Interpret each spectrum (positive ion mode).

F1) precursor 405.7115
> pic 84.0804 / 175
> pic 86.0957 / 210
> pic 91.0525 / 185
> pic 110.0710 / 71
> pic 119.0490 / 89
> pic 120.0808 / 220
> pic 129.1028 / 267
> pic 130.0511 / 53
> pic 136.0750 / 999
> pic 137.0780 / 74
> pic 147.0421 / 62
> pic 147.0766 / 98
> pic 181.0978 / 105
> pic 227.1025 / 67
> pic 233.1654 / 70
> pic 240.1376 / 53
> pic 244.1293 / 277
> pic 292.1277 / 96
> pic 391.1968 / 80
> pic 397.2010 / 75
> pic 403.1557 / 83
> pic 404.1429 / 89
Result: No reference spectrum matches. Formula: undetermined. Fragments with one fitting formula: 129.1028 C6H13N2O+, 120.0808 C8H10N+, 86.0957 C5H12N+, 84.0804 C5H10N+. Often a marker: 120.0808 (phenylalanine immonium), 86.0957 (leucine or isoleucine immonium), 84.0804 (lysine or pipecolate immonium); isomers are possible. Retention 2.2 min.

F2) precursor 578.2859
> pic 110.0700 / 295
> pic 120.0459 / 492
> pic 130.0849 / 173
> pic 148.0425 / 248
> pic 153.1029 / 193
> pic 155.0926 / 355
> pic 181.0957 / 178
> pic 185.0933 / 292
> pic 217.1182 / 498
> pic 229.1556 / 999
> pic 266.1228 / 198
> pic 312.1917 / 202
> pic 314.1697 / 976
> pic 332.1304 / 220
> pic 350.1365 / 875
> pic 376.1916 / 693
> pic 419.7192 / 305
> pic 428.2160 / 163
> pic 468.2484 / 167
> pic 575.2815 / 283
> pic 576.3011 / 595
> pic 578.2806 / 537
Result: Ion C24H44N5O9S+, likely [M+H]+ of C24H43N5O9S; structure open. Retention 2.1 min.
Fragment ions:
  110.0700 C5H8N3+
  148.0425 C5H10NO2S+
  153.1029 C8H13N2O+
  155.0926 C6H11N4O+
  185.0933 C11H11N3+•
  217.1182 C9H17N2O4+
  229.1556 C11H21N2O3+
  312.1917 C15H26N3O4+
  350.1365 C13H24N3O6S+
  578.2806 precursor
Chance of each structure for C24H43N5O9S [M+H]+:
  CC(C)CC(NC(=O)C1CCCN1C(=O)C(CCS(C)=O)NC(=O)C(NC(=O)C(N)C(C)O)C(C)O)C(=O)O (in silico): 7%
  CCC(C)C(NC(=O)C1CCCN1C(=O)C(CCS(C)=O)NC(=O)C(NC(=O)C(N)C(C)O)C(C)O)C(=O)O (in silico): 3%
  not listed: 90%

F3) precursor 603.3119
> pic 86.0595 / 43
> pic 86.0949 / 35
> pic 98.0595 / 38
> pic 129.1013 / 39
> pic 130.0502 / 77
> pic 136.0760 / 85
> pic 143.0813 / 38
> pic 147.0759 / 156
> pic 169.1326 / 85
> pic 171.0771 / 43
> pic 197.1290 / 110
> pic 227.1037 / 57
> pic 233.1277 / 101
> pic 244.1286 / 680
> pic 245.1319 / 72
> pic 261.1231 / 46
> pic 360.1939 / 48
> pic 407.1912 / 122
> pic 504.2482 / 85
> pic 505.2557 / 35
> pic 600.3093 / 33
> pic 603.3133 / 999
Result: [M+H]+ of C29H42N6O8; probably CC(C)C(N)C(=O)N1CCCC1C(=O)NC(Cc1ccc(O)cc1)C(=O)N1CCCC1C(=O)NC(CCC(N)=O)C(=O)O or a near isomer. Retention 2.3 min.
Fragment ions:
  86.0595 C4H8NO+
  98.0595 C5H8NO+
  129.1013 C6H13N2O+
  130.0502 C5H8NO3+
  136.0760 C8H10NO+
  143.0813 C6H11N2O2+
  147.0759 C5H11N2O3+
  169.1326 C9H17N2O+
  171.0771 C7H11N2O3+
  197.1290 C10H17N2O2+
  233.1277 C13H17N2O2+
  244.1286 C10H18N3O4+
  261.1231 C14H17N2O3+
  407.1912 C19H27N4O6+ (C10H16N2O2 lost)
  603.3133 precursor
Chance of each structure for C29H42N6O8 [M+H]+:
  CC(C)C(N)C(=O)N1CCCC1C(=O)NC(Cc1ccc(O)cc1)C(=O)N1CCCC1C(=O)NC(CCC(N)=O)C(=O)O: 75%
  not listed: 25%

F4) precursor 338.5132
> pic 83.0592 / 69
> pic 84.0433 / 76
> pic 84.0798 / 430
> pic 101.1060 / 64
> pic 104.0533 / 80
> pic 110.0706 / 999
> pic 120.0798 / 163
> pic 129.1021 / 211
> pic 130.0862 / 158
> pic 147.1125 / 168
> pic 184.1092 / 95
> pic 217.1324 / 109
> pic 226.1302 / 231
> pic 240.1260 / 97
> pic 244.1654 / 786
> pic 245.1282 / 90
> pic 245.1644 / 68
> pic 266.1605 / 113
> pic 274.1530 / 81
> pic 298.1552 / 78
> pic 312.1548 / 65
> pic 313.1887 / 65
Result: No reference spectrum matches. Formula: undetermined. Fragments with one fitting formula: 101.1060 C5H13N2+, 84.0798 C5H10N+. Often a marker: 84.0798 (lysine or pipecolate immonium); isomers are possible. Retention 2.2 min.

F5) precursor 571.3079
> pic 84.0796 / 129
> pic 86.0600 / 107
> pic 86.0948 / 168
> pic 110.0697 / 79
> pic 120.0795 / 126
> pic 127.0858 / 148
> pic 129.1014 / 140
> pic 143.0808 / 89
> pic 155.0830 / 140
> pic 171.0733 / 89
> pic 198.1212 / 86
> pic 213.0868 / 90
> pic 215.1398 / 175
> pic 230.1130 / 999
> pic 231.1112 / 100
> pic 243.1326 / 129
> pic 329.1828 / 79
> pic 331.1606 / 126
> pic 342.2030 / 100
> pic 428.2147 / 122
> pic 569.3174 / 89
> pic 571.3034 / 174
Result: Ion C25H43N6O9+, likely [M+H]+ of C25H42N6O9; structure open. Retention 2.2 min.
Fragment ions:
  84.0796 C5H10N+
  86.0600 C4H8NO+
  120.0795 C8H10N+
  127.0858 C6H11N2O+
  129.1014 C6H13N2O+
  143.0808 C6H11N2O2+
  215.1398 C10H19N2O3+
  230.1130 C9H16N3O4+
  243.1326 C11H19N2O4+
  331.1606 C13H23N4O6+
  342.2030 C16H28N3O5+
  571.3034 precursor

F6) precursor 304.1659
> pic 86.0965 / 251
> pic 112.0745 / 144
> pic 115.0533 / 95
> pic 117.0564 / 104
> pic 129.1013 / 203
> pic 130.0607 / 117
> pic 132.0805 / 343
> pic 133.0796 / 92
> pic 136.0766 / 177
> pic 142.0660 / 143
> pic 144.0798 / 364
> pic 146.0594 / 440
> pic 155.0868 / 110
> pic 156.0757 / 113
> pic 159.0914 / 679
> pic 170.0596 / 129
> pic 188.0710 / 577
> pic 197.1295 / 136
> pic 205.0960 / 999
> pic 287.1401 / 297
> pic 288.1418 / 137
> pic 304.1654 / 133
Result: [M+H]+ of C16H21N3O3; a weak lead is Val-trp, CC(C)C(N)C(=O)NC(Cc1c[nH]c2ccccc12)C(=O)O or something close to it. Retention 2.2 min.
Fragment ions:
  86.0965 C5H12N+
  112.0745 C6H10NO+ (C10H12N2O2 lost)
  115.0533 C9H7+ (C7H15N3O3 lost)
  117.0564 C8H7N+•
  129.1013 C6H13N2O+ (C10H9NO2 lost)
  130.0607 C4H8N3O2+ (C12H14O lost)
  132.0805 C9H10N+ (C7H12N2O3 lost)
  136.0766 C8H10NO+ (C8H12N2O2 lost)
  142.0660 C10H8N+ (C6H14N2O3 lost)
  144.0798 C10H10N+ (C6H12N2O3 lost)
  146.0594 C9H8NO+ (C7H14N2O2 lost)
  156.0757 C6H10N3O2+ (C10H12O lost)
  159.0914 C10H11N2+ (C6H11NO3 lost)
  170.0596 C11H8NO+ (C5H14N2O2 lost)
  188.0710 C11H10NO2+ (C5H12N2O lost)
  197.1295 C10H17N2O2+ (C6H5NO lost)
  205.0960 C11H13N2O2+ (C5H9NO lost)
  287.1401 C16H19N2O3+ (NH3 lost)
  304.1654 precursor
Chance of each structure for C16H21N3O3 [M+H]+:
  Val-trp, CC(C)C(N)C(=O)NC(Cc1c[nH]c2ccccc12)C(=O)O: 57%
  2-(2-aminopentanoylamino)-3-(1H-indol-3-yl)propanoic acid, CCCC(N)C(=O)NC(Cc1c[nH]c2ccccc12)C(=O)O: 5%
  NCCCCC(=O)NC(Cc1c[nH]c2ccccc12)C(=O)O (in silico): 3%
  not listed: 35%

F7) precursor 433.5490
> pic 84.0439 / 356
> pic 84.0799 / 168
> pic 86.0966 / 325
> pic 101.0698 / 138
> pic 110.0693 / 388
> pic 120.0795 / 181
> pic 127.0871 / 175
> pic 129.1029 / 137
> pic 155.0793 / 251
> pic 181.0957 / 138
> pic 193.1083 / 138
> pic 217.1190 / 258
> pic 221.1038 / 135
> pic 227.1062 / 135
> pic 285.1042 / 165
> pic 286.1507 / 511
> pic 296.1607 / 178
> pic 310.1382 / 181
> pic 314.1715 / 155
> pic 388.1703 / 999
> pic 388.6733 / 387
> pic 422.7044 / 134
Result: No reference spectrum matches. Formula: undetermined. Fragments with one fitting formula: 129.1029 C6H13N2O+, 127.0871 C6H11N2O+, 101.0698 C4H9N2O+, 86.0966 C5H12N+, 84.0799 C5H10N+, 84.0439 C4H6NO+. Often a marker: 86.0966 (leucine or isoleucine immonium), 84.0799 (lysine or pipecolate immonium), 84.0439 (glutamate or glutamine fragment); isomers are possible. Retention 2.2 min.

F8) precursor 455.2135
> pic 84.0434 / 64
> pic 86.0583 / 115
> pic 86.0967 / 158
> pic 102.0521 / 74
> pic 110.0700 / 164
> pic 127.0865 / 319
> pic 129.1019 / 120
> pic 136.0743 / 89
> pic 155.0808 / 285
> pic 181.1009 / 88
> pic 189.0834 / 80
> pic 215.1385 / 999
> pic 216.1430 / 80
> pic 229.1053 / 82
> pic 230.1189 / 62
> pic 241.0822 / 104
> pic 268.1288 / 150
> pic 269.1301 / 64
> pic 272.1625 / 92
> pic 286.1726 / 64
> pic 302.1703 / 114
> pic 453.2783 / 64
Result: Best ion formula, uncertain: C20H31N4O8+. Retention 2.2 min.
Fragment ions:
  84.0434 C4H6NO+
  86.0967 C5H12N+
  110.0700 C5H8N3+
  127.0865 C6H11N2O+
  129.1019 C6H13N2O+
  155.0808 C7H11N2O2+
  181.1009 C14H13+
  215.1385 C10H19N2O3+
  230.1189 C14H16NO2+
  241.0822 C10H13N2O5+
  268.1288 C12H18N3O4+ (C8H13NO4 lost)
  302.1703 C13H24N3O5+ (C7H7NO3 lost)
Chance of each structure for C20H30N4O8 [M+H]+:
  CC(C)C(NC(=O)C1CCCN1C(=O)C(CCC(=O)O)NC(=O)C1CCC(=O)N1)C(=O)O (in silico): 11%
  not listed: 89%

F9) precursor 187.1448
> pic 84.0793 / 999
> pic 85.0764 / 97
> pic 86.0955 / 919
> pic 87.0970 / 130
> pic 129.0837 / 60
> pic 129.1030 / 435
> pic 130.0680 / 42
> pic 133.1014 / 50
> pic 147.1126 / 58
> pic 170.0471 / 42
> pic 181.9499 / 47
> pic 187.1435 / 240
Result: Ion C9H19N2O2+, likely [M+H]+ of C9H18N2O2; structure open. A better scan would help confirm this. Retention 2.2 min.
Fragment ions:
  85.0764 C4H9N2+ (C5H10O2 lost)
  86.0955 C5H12N+ (C4H7NO2 lost)
  129.1030 C6H13N2O+ (C3H6O lost)
  147.1126 C6H15N2O2+ (C3H4 lost)
  187.1435 precursor

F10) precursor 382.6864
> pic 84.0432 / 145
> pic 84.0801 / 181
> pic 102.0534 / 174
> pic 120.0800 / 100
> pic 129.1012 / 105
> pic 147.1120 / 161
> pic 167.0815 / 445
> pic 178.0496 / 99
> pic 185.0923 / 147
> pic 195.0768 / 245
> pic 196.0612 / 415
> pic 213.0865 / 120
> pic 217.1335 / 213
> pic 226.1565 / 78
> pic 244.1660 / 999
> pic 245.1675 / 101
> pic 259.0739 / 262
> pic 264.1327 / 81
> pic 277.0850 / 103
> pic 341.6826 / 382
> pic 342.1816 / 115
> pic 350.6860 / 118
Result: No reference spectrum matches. Formula: undetermined. Fragments with one fitting formula: 147.1120 C6H15N2O2+, 84.0801 C5H10N+. Often a marker: 84.0801 (lysine or pipecolate immonium); isomers are possible. Retention 2.2 min.

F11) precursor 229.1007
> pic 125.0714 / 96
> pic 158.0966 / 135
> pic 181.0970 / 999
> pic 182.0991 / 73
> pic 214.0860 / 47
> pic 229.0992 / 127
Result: [M+H]+ of C10H16N2O2S; a weak lead is cyclo(methionylpropyl), CSCCC1NC(=O)C2CCCN2C1=O or something close to it. Likely class: Carboxylic acids and derivatives. Retention 2.2 min.
Fragment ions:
  125.0714 C6H9N2O+ (C4H8OS lost)
  181.0970 C9H13N2O2+ (CH4S lost)
  229.0992 precursor
Chance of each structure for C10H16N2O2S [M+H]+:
  cyclo(methionylpropyl), CSCCC1NC(=O)C2CCCN2C1=O: 64%
  not listed: 36%

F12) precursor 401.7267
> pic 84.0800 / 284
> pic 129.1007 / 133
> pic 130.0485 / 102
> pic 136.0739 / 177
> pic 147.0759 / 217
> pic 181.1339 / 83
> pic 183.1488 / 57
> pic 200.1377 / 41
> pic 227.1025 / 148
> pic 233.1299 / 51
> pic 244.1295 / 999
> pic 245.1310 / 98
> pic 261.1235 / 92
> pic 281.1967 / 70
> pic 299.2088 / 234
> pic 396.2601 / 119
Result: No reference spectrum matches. Formula: undetermined. Fragments with one fitting formula: 147.0759 C5H11N2O3+, 84.0800 C5H10N+. Often a marker: 84.0800 (lysine or pipecolate immonium); isomers are possible. Retention 2.2 min.

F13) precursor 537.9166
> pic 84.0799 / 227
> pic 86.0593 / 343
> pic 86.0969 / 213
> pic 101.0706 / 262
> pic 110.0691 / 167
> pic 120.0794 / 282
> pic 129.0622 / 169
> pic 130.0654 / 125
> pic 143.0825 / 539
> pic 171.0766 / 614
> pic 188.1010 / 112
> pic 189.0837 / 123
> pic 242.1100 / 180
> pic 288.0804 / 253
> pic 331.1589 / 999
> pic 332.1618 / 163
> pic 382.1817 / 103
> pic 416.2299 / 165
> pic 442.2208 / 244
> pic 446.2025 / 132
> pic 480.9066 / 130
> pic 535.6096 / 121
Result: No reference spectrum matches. Formula: undetermined. Fragments with one fitting formula: 130.0654 C9H8N+, 101.0706 C4H9N2O+, 86.0969 C5H12N+, 86.0593 C4H8NO+, 84.0799 C5H10N+. Often a marker: 86.0969 (leucine or isoleucine immonium), 84.0799 (lysine or pipecolate immonium); isomers are possible. Retention 2.1 min.

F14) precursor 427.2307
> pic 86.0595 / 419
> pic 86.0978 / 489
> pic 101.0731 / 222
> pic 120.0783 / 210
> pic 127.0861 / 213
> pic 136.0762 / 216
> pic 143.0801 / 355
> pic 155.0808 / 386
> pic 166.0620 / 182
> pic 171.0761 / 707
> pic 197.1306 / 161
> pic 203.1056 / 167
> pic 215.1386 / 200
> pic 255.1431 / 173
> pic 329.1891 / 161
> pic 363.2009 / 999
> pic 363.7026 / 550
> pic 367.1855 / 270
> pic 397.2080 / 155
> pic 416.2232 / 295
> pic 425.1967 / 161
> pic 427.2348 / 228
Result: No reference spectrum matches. Formula: undetermined. Fragments with one fitting formula: 136.0762 C8H10NO+, 86.0595 C4H8NO+. Often a marker: 136.0762 (tyrosine immonium); isomers are possible. Retention 2.1 min.

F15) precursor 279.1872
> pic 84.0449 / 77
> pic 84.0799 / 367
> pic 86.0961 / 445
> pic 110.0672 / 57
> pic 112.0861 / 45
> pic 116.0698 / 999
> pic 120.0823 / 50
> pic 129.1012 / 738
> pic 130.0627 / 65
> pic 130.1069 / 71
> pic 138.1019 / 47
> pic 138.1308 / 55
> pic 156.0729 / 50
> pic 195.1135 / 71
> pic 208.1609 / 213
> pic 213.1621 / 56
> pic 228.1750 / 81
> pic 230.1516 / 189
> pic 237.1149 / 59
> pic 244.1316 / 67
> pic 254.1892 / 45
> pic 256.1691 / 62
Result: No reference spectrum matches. Formula: undetermined. Fragments with one fitting formula: 86.0961 C5H12N+, 84.0799 C5H10N+. Often a marker: 86.0961 (leucine or isoleucine immonium), 84.0799 (lysine or pipecolate immonium); isomers are possible. Retention 2.2 min.

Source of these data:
Species named by the depositors: Homo sapiens
MS platform: maXis
Extract: SPE, 100% methanol elution
Material: culture supernatant
Setting: anaerobic
Medium: reinforced clostridial medium
Strain: Bacteroides fragilis CL07T00C01
Method: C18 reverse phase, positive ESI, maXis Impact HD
Data set: HMP cultures full set
Accession: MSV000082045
